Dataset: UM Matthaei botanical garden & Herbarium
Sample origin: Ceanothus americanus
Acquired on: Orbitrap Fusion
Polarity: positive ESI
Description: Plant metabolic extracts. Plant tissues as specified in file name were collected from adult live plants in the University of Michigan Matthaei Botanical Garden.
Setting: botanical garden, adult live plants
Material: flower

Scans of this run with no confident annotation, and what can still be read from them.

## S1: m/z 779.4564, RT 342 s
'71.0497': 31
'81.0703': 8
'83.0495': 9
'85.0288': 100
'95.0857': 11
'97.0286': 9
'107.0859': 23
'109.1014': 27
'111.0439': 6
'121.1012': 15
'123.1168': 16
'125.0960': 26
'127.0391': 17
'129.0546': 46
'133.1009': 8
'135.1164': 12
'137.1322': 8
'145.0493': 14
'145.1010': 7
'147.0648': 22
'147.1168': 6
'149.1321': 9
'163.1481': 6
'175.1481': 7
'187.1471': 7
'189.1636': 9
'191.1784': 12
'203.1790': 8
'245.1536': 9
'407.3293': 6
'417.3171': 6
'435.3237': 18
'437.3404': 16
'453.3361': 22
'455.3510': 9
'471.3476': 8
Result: Likely formula C42H66O13 ([M+H]+, ion C42H67O13+). Confidence 0.90.

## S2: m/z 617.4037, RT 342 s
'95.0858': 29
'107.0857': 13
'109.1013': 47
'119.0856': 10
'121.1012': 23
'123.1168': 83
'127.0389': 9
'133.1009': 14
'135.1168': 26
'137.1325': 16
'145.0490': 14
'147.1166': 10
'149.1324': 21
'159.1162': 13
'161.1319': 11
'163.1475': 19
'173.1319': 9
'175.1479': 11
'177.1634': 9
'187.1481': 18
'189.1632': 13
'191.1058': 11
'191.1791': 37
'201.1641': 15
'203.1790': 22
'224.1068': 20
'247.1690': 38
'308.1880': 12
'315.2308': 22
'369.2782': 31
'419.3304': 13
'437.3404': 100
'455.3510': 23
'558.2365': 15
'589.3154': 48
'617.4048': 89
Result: Likely formula C36H56O8 ([M+H]+, ion C36H57O8+). Confidence 0.80.
Ranked candidates for C36H56O8 [M+H]+: CC(C)=CC1C=C(C2CCC3(C)C2CCC2C4(C)CCC(OC5OC(CO)C(O)C(O)C5O)C(C)(C)C4CCC23C)C(=O)O1: 0.10; other: 0.90

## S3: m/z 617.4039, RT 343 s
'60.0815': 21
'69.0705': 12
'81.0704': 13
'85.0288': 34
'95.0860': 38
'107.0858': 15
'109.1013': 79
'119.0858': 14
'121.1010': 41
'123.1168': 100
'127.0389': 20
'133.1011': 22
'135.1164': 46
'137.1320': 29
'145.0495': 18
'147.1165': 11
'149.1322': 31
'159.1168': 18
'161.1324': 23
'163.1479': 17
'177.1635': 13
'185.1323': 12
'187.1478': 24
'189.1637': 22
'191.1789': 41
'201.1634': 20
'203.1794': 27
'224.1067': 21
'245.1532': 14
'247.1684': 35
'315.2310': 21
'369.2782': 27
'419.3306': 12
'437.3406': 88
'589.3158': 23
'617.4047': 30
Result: Likely formula C36H56O8 ([M+H]+, ion C36H57O8+). Confidence 0.82.
Ranked candidates for C36H56O8 [M+H]+: CC(C)=CC1C=C(C2CCC3(C)C2CCC2C4(C)CCC(OC5OC(CO)C(O)C(O)C5O)C(C)(C)C4CCC23C)C(=O)O1: 0.10; other: 0.90

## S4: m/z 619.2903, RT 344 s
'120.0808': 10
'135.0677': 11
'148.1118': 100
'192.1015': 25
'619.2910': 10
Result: Likely formula C37H38N4O5 ([M+H]+, ion C37H39N4O5+). Class: Carboxylic acids and derivatives. Confidence 0.78.
Ranked candidates for C37H38N4O5 [M+H]+: C[N+](C)([O-])C(Cc1ccccc1)C(=O)NC1C(O)=NC(Cc2ccccc2)C(O)=NC=Cc2ccc(cc2)OC1c1ccccc1 (in silico): 0.12; other: 0.88

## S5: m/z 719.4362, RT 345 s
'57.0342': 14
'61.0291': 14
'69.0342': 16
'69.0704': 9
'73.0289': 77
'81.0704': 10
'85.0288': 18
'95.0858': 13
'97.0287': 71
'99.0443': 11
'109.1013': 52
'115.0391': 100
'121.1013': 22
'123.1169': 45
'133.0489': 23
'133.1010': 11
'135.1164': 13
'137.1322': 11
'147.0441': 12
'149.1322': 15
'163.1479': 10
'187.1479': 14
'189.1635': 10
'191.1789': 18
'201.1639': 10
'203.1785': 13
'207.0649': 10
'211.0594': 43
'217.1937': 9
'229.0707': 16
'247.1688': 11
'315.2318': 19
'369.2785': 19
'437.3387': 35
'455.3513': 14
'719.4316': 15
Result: Likely formula C40H62O11 ([M+H]+, ion C40H63O11+). Confidence 0.85.

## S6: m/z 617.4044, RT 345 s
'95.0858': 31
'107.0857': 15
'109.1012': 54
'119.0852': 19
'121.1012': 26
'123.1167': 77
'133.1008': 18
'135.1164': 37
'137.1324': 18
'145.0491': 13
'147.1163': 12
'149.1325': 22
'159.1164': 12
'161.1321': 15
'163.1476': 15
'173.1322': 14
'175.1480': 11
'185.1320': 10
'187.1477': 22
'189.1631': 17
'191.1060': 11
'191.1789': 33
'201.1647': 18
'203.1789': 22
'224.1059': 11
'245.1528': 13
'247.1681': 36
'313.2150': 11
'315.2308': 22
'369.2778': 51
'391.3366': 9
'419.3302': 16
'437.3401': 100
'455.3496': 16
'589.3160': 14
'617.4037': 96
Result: Likely formula C36H56O8 ([M+H]+, ion C36H57O8+). Confidence 0.81.
Ranked candidates for C36H56O8 [M+H]+: CC(C)=CC1C=C(C2CCC3(C)C2CCC2C4(C)CCC(OC5OC(CO)C(O)C(O)C5O)C(C)(C)C4CCC23C)C(=O)O1: 0.10; other: 0.90

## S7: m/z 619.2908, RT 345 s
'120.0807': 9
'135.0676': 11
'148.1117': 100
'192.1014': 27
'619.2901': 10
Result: Likely formula C37H38N4O5 ([M+H]+, ion C37H39N4O5+). Confidence 0.78.
Ranked candidates for C37H38N4O5 [M+H]+: C[N+](C)([O-])C(Cc1ccccc1)C(=O)NC1C(O)=NC(Cc2ccccc2)C(O)=NC=Cc2ccc(cc2)OC1c1ccccc1 (in silico): 0.12; other: 0.88

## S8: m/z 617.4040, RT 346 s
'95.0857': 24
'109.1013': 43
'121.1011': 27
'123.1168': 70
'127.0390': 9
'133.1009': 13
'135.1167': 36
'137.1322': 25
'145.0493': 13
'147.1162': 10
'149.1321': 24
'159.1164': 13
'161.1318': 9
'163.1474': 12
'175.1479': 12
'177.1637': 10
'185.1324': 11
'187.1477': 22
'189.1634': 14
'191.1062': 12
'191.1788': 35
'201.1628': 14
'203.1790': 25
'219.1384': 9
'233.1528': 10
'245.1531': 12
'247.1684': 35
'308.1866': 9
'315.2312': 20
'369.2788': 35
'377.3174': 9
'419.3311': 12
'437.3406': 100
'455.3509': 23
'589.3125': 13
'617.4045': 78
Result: Likely formula C36H56O8 ([M+H]+, ion C36H57O8+). Confidence 0.81.
Ranked candidates for C36H56O8 [M+H]+: CC(C)=CC1C=C(C2CCC3(C)C2CCC2C4(C)CCC(OC5OC(CO)C(O)C(O)C5O)C(C)(C)C4CCC23C)C(=O)O1: 0.10; other: 0.90

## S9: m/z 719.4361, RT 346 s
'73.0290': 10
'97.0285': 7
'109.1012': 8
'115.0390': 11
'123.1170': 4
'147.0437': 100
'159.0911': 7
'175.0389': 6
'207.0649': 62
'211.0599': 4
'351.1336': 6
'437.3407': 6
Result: Ion formula probably C40H63O11+. Confidence 0.60.

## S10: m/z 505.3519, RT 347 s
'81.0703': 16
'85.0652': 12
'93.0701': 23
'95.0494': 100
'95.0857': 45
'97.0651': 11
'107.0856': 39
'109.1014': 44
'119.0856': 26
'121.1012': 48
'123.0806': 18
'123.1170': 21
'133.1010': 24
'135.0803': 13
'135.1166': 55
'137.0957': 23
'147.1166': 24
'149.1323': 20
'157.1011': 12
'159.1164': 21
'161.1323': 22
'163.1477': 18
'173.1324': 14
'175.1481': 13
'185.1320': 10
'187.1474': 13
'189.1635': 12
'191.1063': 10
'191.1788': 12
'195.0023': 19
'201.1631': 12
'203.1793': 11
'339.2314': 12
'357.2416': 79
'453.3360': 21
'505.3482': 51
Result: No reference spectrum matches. Ranked ion formulas (unconfirmed): C30H49O6+ (96% of fragment height). Top candidate: [M+H]+ of C30H48O6. By mass alone: 135.1166 C10H15+, 121.1012 C9H13+, 95.0494 C6H7O+.

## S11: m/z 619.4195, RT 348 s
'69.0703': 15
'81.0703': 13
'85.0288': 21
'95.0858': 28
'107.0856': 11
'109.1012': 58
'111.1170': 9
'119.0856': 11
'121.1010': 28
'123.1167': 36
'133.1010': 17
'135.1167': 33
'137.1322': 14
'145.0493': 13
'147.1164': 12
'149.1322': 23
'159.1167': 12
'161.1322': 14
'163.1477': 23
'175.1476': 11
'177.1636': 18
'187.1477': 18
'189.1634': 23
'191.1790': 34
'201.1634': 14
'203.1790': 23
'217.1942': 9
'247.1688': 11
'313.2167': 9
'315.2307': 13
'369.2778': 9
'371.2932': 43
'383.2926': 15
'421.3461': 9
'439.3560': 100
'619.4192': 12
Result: Likely formula C36H58O8 ([M+H]+, ion C36H59O8+). Class: Prenol lipids. Confidence 0.85.

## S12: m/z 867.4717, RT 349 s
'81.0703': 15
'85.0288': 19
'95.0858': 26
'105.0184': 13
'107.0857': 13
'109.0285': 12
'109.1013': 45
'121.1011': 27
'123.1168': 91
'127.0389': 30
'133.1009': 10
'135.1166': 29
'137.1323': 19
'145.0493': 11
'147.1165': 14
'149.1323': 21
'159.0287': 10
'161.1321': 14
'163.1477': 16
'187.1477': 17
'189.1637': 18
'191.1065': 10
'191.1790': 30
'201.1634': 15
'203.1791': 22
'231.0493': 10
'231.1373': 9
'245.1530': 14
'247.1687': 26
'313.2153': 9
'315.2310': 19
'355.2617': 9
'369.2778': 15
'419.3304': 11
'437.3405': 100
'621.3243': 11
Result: Ion formula probably C45H71O16+. Confidence 0.76.

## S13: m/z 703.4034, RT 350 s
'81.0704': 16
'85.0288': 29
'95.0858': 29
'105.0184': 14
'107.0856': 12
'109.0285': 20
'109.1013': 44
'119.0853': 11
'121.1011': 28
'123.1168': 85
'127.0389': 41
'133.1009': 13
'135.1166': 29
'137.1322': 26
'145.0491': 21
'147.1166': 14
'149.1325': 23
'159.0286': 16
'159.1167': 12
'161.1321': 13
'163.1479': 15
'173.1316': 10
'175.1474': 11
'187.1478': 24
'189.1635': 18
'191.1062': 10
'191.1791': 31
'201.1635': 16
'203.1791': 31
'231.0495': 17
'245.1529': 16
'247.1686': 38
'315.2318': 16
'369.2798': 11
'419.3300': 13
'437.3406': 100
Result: Ion formula probably C39H59O11+. A better scan would help confirm this. Confidence 0.78.

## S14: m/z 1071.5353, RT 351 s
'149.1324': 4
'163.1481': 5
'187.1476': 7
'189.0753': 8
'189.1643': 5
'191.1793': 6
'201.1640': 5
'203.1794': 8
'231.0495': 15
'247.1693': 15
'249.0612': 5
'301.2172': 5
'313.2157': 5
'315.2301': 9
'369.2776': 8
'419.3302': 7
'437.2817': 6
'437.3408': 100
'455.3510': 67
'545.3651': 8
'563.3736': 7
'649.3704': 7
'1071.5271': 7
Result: Ion formula probably C53H83O22+. Confidence 0.52.

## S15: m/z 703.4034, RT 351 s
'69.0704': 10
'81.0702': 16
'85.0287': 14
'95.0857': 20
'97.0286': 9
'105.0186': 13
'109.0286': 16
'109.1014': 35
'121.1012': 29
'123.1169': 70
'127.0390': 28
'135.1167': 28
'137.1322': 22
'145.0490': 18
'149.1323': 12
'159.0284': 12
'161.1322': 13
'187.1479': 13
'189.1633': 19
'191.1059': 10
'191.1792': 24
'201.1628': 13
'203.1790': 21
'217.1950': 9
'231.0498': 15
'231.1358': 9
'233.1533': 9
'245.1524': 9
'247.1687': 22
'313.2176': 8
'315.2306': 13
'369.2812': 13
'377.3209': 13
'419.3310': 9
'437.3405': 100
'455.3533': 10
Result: Ion formula probably C39H59O11+. A better scan would help confirm this. Confidence 0.77.
